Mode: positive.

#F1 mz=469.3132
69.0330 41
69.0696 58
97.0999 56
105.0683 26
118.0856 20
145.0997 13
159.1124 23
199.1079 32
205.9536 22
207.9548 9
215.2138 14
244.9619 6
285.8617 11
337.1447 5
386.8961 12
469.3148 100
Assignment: The ion is C24H46NaO7+. Another ion of the same compound would help confirm this. tR 6.6 min.

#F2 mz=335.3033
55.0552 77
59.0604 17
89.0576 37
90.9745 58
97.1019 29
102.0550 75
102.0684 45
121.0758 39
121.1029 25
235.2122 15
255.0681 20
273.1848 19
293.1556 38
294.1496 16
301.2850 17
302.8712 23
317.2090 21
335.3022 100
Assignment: Best ion formula, uncertain: C19H40N2NaO+. Another ion of the same compound would help confirm this. Much of the strong signal is not assigned to this ion. tR 6.7 min.

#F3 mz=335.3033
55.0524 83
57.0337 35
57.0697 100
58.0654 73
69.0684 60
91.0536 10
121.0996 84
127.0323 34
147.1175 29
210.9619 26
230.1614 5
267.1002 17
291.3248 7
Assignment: Likely formula C19H40N2O ([M+Na]+, ion C19H40N2NaO+). Another ion of the same compound would help confirm this. tR 6.7 min.
Annotated peaks: m/z 57.0337 C3H5O+ | m/z 57.0697 C4H9+ | m/z 58.0654 C3H8N+ | m/z 91.0536 C7H7+ | m/z 147.1175 C11H15+

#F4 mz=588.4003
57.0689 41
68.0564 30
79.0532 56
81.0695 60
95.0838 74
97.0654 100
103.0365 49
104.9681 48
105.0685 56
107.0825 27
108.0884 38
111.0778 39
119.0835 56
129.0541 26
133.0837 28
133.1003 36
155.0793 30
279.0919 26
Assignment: Best ion formula, uncertain: C31H59NO7P+. A better scan would help confirm this. tR 6.7 min.

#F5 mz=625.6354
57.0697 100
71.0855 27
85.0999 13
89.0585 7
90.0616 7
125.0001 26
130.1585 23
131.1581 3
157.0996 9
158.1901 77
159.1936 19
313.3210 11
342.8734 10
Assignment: Likely formula C19H40N2O ([2M+H]+, ion C38H81N4O2+). Another ion of the same compound would help confirm this. tR 6.7 min.
Annotated peaks: m/z 57.0697 C4H9+ | m/z 71.0855 C5H11+ | m/z 130.1585 C8H20N+ | m/z 158.1901 C10H24N+ | m/z 313.3210 C19H41N2O+

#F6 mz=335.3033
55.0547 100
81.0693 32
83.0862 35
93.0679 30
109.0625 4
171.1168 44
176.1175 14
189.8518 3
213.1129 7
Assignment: Best ion formula, uncertain: C19H40N2NaO+. Another ion of the same compound would help confirm this. tR 6.6 min.
Annotated peaks: m/z 55.0547 C4H7+ | m/z 81.0693 C6H9+ | m/z 83.0862 C6H11+ | m/z 109.0625 C5H10NaO+

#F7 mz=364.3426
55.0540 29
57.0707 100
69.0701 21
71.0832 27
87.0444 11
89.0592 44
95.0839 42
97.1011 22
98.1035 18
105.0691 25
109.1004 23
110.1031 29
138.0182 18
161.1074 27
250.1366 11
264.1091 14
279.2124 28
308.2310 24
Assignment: Best ion formula, uncertain: C20H46NO4+. Another ion of the same compound would help confirm this. tR 6.6 min.
Annotated peaks: m/z 55.0540 C4H7+ | m/z 57.0707 C4H9+ | m/z 69.0701 C5H9+ | m/z 87.0444 C4H7O2+ | m/z 97.1011 C7H13+ | m/z 105.0691 C8H9+ | m/z 109.1004 C8H13+

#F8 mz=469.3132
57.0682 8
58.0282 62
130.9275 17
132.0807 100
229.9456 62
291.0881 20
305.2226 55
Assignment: The ion is C24H46NaO7+. Another ion of the same compound would help confirm this. Much of the strong signal is not assigned to this ion. tR 6.6 min.

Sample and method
Organism or sample type: Tunicata
Instrument: 6545 Q-TOF LC/MS
Study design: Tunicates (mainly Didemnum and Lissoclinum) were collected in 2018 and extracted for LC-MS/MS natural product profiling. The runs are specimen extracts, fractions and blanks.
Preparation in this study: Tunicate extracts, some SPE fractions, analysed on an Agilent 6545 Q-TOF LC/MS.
Material: tunicate
Method: Agilent 6545 Q-TOF LC/MS
Project: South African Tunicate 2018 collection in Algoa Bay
